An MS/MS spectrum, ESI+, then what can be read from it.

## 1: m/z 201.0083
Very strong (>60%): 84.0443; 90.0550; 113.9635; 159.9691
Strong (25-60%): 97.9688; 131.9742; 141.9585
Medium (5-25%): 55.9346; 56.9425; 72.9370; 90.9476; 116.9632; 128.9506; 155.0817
Likely inorganic or metal-containing ion. Estimated probability 0.80. Observed at 1.1 min.

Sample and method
Organism: Homo sapiens
Acquired on: Q Exactive
Clinical group: cystic fibrosis
Treatment: after Trikafta
Study: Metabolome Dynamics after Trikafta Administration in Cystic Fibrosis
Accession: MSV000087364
